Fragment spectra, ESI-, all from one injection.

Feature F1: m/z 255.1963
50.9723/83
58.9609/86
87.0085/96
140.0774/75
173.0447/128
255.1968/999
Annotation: Composition C15H27O3-; not identified further. A better scan would help confirm this. The spectrum may be mixed. RT 28.1 min. Energy setting: 30.

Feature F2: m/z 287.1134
59.0136/999 [C2H3O2-]
99.0454/242 [C5H7O2- loss of C8H12O5]
143.0704/183 [C7H11O3- loss of C6H8O4]
287.1152/269 [C13H19O7- precursor]
Annotation: Ion formula probably C13H19O7-. The spectrum may be mixed. RT 28.1 min. Energy setting: 30.

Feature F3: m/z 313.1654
52.0256/241
59.0138/999 [C2H3O2-]
105.8557/221
126.0637/214
Annotation: Ion formula probably C16H25O6-. The spectrum may be mixed. RT 28.1 min. Energy setting: 30.

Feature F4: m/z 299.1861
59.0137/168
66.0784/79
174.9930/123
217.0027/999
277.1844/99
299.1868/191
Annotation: Ion formula probably C16H27O5-. Another ion of the same compound would help confirm this. Much of the strong signal is not assigned to this ion. The spectrum may be mixed. RT 28.1 min. Energy setting: 30.

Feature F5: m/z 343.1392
59.0138/999 [C2H3O2-]
92.9049/450
152.9827/392
173.9189/370
293.7970/370
343.1379/416 [C16H23O8- precursor]
Annotation: Ion formula probably C16H23O8-. The spectrum may be mixed. RT 28.1 min. Energy setting: 30.

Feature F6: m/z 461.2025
59.0139/999 [C2H3O2-]
94.8827/253
137.8294/244
241.1205/228
Annotation: Ion formula probably C21H33O11-. A better scan would help confirm this. The spectrum may be mixed. RT 28.1 min. Energy setting: 30.

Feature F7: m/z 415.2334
59.0138/999 [C2H3O2-]
87.0089/320 [C3H3O3-]
95.9217/173
119.8524/183
Annotation: Ion formula probably C21H35O8-. The spectrum may be mixed. RT 28.1 min. Energy setting: 30.

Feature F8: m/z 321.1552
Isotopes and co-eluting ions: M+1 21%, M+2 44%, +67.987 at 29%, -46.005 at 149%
59.0137/999 [C2H3O2-]
61.9884/909
113.0613/863 [C6H9O2-]
138.0767/708
Annotation: Ion formula probably C14H25O8-. RT 28.1 min. Energy setting: 30.

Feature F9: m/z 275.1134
59.0137/999 [C2H3O2-]
103.1258/294
112.1290/316
159.0859/259
Annotation: Ion formula probably C12H19O7-. The spectrum may be mixed. RT 28.1 min. Energy setting: 30.

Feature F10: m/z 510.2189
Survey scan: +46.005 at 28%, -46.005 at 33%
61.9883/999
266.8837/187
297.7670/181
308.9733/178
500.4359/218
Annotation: Ranked ion formulas (unconfirmed): C21H36NO13- (score 0.10, explains 36%). RT 28.1 min. Energy setting: 30.

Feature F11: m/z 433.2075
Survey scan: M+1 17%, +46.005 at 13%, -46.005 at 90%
59.0138/999 [C2H3O2-]
61.9886/279
87.0086/412 [C3H3O3-]
118.9502/283
320.0113/282
336.1485/302
Annotation: Composition C20H33O10-; not identified further. A better scan would help confirm this. RT 28.1 min. Energy setting: 30.

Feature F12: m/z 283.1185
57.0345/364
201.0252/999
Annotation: Ion formula probably C14H19O6-. A better scan would help confirm this. The spectrum may be mixed. RT 28.1 min. Energy setting: 30.

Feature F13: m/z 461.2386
53.9810/317
57.0348/327 [C3H5O-]
59.0139/999 [C2H3O2-]
101.9711/304
113.0607/510 [C6H9O2-]
438.8866/366
Annotation: Ion formula probably C22H37O10-. A better scan would help confirm this. The spectrum may be mixed. RT 28.1 min. Energy setting: 30.

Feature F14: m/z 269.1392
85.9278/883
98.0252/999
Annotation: Ion formula probably C14H21O5-. A better scan would help confirm this. The spectrum may be mixed. RT 28.1 min. Energy setting: 30.

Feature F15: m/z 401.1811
59.0139/999 [C2H3O2-]
60.9819/252
81.9405/250
152.9624/224
Annotation: Ion formula probably C19H29O9-. The spectrum may be mixed. RT 28.1 min. Energy setting: 30.

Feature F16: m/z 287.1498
59.0138/999 [C2H3O2-]
70.0452/137
87.0088/163 [C3H3O3-]
Annotation: Likely formula C14H24O6 ([M-H]-, ion C14H23O6-). The spectrum may be mixed. RT 28.1 min. Energy setting: 30.

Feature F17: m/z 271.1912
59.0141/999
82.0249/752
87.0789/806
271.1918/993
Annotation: Ion formula probably C15H27O4-. The spectrum may be mixed. RT 28.1 min. Energy setting: 30.

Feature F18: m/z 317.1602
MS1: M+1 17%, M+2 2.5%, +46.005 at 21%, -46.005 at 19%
57.0345/155 [C3H5O-]
59.0138/999 [C2H3O2-]
87.0086/220 [C3H3O3-]
99.0450/361 [C5H7O2-]
113.0607/130 [C6H9O2-]
141.0167/138
191.9841/92
234.9758/300
235.9736/307
317.1606/188 [C15H25O7- precursor]
Annotation: Ion formula probably C15H25O7-. RT 28.1 min. Energy setting: 30.

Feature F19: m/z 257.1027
59.0139/657 [C2H3O2- loss of C10H14O4]
137.0608/999 [C8H9O2- loss of C4H8O4]
155.0703/792
257.1055/736 [C12H17O6- precursor]
Annotation: Likely formula C12H18O6 ([M-H]-, ion C12H17O6-). The spectrum may be mixed. RT 28.1 min. Energy setting: 30.
Chance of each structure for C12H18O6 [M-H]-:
- 0.18 CC1(C)OC(CO)C(C(O)C=CC=CC(=O)O)O1
- 0.07 CC(=O)OCC1CC(C(=O)O)C2OC(C)(C)OC12
- 0.04 3,5-diacetyloxy-4-methylcyclohexane-1-carboxylic acid, CC(=O)OC1CC(C(=O)O)CC(OC(C)=O)C1C
- 0.03 2-[(3S,5R)-3,5-diacetyloxycyclohexyl]acetic acid, CC(=O)OC1CC(CC(=O)O)CC(OC(C)=O)C1
- 0.68 none of these

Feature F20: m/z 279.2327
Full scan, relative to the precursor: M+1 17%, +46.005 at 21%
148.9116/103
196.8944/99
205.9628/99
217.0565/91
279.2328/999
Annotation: Composition C18H31O2-; not identified further. A better scan would help confirm this. RT 28.1 min. Energy setting: 30.

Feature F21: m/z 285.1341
59.0138/999 [C2H3O2-]
131.9926/412
148.0221/455
Annotation: Composition C14H21O6-; not identified further. A better scan would help confirm this. The spectrum may be mixed. RT 28.1 min. Energy setting: 30.

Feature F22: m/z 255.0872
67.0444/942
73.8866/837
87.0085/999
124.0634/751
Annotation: Composition C12H15O6-; not identified further. A better scan would help confirm this. The spectrum may be mixed. RT 28.1 min. Energy setting: 30.

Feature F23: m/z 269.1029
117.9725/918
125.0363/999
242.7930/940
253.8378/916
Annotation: Ion formula probably C13H17O6-. A better scan would help confirm this. The spectrum may be mixed. RT 28.1 min. Energy setting: 30.

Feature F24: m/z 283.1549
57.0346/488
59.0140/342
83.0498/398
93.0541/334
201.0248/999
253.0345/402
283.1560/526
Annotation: Ion formula probably C15H23O5-. A better scan would help confirm this. The spectrum may be mixed. RT 28.1 min. Energy setting: 30.

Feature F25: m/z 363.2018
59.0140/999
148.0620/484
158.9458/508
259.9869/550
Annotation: Ion formula probably C17H31O8-. A better scan would help confirm this. Much of the strong signal is not assigned to this ion. The spectrum may be mixed. RT 28.1 min. Energy setting: 30.

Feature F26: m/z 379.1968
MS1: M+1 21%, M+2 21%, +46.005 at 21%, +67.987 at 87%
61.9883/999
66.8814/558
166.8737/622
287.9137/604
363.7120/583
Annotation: Ion formula probably C17H31O9-. A better scan would help confirm this. Much of the strong signal is not assigned to this ion. RT 28.1 min. Energy setting: 30.

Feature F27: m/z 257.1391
53.0334/430
54.0653/345
59.0140/374 [C2H3O2- loss of C11H18O3]
68.0031/386
75.9304/331
97.0657/432 [C6H9O- loss of C7H12O4]
137.0598/444 [C8H9O2- loss of C5H12O3]
155.0721/456 [C8H11O3- loss of C5H10O2]
257.1401/999 [C13H21O5- precursor]
Annotation: Composition C13H21O5-; not identified further. A better scan would help confirm this. The spectrum may be mixed. RT 28.1 min. Energy setting: 30.

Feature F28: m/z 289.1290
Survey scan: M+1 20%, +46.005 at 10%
59.0139/999 [C2H3O2-]
113.0609/321 [C6H9O2- loss of C7H12O5]
212.9057/231
Annotation: Ion formula probably C13H21O7-. RT 28.1 min. Energy setting: 30.

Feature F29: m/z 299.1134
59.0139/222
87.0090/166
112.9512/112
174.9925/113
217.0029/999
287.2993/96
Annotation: No annotation. The spectrum may be mixed. RT 28.1 min. Energy setting: 30.

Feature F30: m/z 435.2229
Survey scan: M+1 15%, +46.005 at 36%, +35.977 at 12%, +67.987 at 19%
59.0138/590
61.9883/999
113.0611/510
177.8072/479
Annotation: Ion formula probably C20H35O10-. A better scan would help confirm this. Much of the strong signal is not assigned to this ion. RT 28.1 min. Energy setting: 30.

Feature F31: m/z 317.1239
59.0138/999 [C2H3O2-]
87.0088/399 [C3H3O3-]
99.0450/320 [C5H7O2-]
141.0165/193
160.0640/140
191.9843/156
219.1677/152
234.9762/389
235.9743/316
Annotation: Ion formula probably C14H21O8-. Another ion of the same compound would help confirm this. The spectrum may be mixed. RT 28.1 min. Energy setting: 30.

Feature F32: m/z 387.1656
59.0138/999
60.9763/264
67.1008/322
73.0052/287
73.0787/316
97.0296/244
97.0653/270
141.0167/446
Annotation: Ion formula probably C18H27O9-. A better scan would help confirm this. The spectrum may be mixed. RT 28.1 min. Energy setting: 30.

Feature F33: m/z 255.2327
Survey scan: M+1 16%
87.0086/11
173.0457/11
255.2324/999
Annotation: Ion formula probably C16H31O2-. A better scan would help confirm this. RT 28.1 min. Energy setting: 30.

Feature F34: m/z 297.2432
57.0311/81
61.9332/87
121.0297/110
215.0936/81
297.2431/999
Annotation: Ion formula probably C18H33O3-. A better scan would help confirm this. The spectrum may be mixed. RT 28.1 min. Energy setting: 30.

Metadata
Sample origin: Caenorhabditis elegans
Mass spectrometer: Thermo Orbitrap ID-X Tribrid
Time: day 1 adult
Genotype: wild type
Method: negative mode lipidomics, C18
Material: whole worms (day 1 adults)
Medium: NGM plates with OP50, 51 mM NaCl
Sample: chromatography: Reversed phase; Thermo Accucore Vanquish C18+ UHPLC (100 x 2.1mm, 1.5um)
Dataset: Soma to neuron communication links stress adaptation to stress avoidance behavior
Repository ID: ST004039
